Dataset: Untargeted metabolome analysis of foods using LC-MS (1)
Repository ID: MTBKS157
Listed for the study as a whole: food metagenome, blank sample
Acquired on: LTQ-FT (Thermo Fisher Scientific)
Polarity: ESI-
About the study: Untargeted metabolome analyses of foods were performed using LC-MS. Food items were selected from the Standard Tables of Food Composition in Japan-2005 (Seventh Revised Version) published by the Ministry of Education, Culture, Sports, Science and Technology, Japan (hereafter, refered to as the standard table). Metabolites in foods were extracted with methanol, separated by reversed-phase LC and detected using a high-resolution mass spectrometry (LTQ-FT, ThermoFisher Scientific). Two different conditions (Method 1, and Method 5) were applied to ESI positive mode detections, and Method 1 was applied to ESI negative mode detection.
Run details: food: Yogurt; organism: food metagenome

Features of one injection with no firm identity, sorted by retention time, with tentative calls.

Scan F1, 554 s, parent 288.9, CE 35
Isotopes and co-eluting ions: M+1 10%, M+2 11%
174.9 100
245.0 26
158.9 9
Likely inorganic or metal-containing ion.

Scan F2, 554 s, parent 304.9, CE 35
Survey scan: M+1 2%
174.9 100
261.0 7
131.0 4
Likely inorganic or metal-containing ion.

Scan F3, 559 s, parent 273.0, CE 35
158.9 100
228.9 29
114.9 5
Likely inorganic or metal-containing ion.

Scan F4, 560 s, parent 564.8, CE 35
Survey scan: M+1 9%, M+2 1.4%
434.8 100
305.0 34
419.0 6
Likely inorganic or metal-containing ion.

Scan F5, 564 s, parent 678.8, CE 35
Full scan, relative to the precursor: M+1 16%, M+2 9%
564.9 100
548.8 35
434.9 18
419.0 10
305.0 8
Likely inorganic or metal-containing ion.

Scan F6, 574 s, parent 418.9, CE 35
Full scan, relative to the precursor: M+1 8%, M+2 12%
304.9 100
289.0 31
Likely inorganic or metal-containing ion. A better scan would help confirm this.

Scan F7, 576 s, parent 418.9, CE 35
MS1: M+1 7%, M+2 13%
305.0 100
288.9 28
Likely inorganic or metal-containing ion. A better scan would help confirm this.

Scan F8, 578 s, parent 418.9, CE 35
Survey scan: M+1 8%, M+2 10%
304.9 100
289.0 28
Likely inorganic or metal-containing ion. A better scan would help confirm this.

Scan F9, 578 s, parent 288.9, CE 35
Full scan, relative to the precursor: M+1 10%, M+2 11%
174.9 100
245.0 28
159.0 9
Likely inorganic or metal-containing ion. A better scan would help confirm this.

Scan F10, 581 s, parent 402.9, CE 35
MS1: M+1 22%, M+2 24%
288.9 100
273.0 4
Likely inorganic or metal-containing ion. A better scan would help confirm this.

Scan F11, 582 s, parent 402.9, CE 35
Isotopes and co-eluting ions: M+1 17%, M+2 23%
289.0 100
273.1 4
Likely inorganic or metal-containing ion. A better scan would help confirm this.

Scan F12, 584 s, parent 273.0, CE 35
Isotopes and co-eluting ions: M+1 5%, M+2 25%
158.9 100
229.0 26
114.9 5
Likely inorganic or metal-containing ion.

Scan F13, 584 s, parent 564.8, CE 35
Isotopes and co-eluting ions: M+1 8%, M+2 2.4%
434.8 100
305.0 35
Likely inorganic or metal-containing ion.

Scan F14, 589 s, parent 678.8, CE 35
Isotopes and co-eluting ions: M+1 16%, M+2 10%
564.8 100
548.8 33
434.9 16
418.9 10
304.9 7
Likely inorganic or metal-containing ion.

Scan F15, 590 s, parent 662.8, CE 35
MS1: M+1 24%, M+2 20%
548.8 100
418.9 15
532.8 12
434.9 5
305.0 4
Likely inorganic or metal-containing ion.

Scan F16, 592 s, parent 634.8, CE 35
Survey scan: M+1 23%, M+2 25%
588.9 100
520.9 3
Likely inorganic or metal-containing ion.

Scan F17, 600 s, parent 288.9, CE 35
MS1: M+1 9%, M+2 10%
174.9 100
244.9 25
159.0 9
Likely inorganic or metal-containing ion.

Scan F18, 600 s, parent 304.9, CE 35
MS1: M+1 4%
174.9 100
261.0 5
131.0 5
Likely inorganic or metal-containing ion.

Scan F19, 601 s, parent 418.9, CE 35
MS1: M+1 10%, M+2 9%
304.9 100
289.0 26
Likely inorganic or metal-containing ion.
